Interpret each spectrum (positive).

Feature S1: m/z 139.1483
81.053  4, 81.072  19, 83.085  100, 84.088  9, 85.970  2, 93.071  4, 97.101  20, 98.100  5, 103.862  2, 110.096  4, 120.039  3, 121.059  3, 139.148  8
The ion is C10H19+. A better scan would help confirm this. Estimated probability 0.93. tR 315 s.

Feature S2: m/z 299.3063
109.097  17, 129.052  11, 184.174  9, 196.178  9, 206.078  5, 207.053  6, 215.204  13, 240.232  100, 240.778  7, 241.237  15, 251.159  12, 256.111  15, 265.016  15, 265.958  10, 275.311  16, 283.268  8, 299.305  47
The ion is C18H39N2O+. A better scan would help confirm this. tR 299 s.

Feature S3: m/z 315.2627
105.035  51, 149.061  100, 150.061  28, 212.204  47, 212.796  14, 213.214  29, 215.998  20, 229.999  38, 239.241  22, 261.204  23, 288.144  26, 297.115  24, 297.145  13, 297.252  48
Ranked ion formulas (unconfirmed): C17H35N2O3+, score 0.57. Top candidate: [M+H]+ of C17H34N2O3. Assuming C17H35N2O3+: peaks explained: 149.061 C9H9O2+, 105.035 C7H5O+. Precursor loses H2O to 297.252. tR 282 s.

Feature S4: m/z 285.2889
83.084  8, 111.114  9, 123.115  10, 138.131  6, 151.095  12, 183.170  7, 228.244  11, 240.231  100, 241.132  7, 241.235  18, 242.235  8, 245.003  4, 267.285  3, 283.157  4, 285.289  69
Fragments: 240.231 C15H30NO+, 83.084 C6H11+. Tentative composition C17H37N2O+. Estimated probability 0.68. tR 317 s.

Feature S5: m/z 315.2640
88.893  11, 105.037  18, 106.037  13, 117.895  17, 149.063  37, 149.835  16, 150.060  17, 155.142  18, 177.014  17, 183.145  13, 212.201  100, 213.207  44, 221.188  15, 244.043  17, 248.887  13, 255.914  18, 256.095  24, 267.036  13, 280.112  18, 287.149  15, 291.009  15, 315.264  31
The ion is C17H35N2O3+. A better scan would help confirm this. Much of the strong signal is not assigned to this ion. tR 263 s.

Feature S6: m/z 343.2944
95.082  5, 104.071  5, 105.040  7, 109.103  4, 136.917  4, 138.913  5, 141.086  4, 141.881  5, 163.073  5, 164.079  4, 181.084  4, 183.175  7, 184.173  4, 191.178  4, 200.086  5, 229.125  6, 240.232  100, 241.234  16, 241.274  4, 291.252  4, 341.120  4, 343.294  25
The ion is C19H39N2O3+. A better scan would help confirm this. Estimated probability 0.95. tR 317 s.

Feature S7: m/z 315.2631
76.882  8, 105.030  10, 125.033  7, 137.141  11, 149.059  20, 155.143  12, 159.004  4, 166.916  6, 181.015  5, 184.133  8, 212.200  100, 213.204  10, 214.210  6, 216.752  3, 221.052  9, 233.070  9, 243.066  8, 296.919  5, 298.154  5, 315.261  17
The ion is C17H35N2O3+. A better scan would help confirm this. Estimated probability 0.94. tR 257 s.
Structure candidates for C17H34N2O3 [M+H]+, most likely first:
  2-[3-(decanoylamino)propyl-dimethylazaniumyl]acetate, CCCCCCCCCC(=O)NCCC[N+](C)(C)CC(=O)[O-] 0.43
  not listed 0.57

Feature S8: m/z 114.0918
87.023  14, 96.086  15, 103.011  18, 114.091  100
Tentative composition C6H12NO+. tR 277 s.

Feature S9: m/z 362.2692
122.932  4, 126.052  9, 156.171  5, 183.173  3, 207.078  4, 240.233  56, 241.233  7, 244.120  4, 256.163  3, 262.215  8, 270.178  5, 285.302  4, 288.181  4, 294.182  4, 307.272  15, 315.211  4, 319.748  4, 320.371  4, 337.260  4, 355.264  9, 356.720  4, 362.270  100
Tentative composition C22H36NO3+. A better scan would help confirm this. Estimated probability 0.78. tR 287 s.

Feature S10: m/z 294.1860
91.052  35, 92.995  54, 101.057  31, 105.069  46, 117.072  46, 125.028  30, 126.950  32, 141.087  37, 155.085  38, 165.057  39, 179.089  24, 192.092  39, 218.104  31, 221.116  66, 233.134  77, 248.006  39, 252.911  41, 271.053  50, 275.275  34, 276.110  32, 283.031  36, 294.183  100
Assigned ions: 233.134 C18H17+, 155.085 C12H11+, 105.069 C8H9+. Tentatively Amitriptylinoxide, C[N+](C)([O-])CCC=C1c2ccccc2CCc2ccccc21 (C20H23NO, [M+H]+). Much of the strong signal is not assigned to this ion. tR 267 s.

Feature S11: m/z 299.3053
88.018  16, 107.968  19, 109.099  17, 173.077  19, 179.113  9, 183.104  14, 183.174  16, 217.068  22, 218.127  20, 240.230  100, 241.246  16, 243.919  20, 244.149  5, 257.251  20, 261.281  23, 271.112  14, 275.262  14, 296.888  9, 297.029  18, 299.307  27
Tentative composition C18H39N2O+. A better scan would help confirm this. Much of the strong signal is not assigned to this ion. tR 301 s.

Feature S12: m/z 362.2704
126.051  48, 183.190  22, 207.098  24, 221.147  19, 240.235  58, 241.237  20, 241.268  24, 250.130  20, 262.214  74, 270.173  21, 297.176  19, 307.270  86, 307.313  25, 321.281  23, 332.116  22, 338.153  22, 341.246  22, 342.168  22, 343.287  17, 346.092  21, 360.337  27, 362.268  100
Tentative composition C22H36NO3+. A better scan would help confirm this. Much of the strong signal is not assigned to this ion. tR 292 s.

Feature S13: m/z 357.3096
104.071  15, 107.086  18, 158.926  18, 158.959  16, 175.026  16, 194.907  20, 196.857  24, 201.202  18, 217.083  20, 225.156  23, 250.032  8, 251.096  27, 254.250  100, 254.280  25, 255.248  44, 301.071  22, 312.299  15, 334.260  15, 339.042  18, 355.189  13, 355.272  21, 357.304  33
Tentative composition C20H41N2O3+. A better scan would help confirm this. Much of the strong signal is not assigned to this ion. tR 297 s.

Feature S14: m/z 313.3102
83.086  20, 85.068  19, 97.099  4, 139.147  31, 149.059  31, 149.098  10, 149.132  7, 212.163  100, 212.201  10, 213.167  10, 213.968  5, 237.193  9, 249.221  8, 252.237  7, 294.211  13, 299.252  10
Tentative composition C20H41O2+. A better scan would help confirm this. Much of the strong signal is not assigned to this ion. tR 316 s.

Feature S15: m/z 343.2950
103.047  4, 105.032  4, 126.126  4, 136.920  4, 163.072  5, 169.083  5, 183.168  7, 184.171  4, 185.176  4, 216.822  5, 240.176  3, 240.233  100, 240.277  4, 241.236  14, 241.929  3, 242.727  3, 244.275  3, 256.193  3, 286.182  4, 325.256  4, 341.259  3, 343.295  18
Tentative composition C19H39N2O3+. A better scan would help confirm this. Estimated probability 0.87. tR 314 s.

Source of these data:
Source given for the study: Homo sapiens
Instrument: maXis
Run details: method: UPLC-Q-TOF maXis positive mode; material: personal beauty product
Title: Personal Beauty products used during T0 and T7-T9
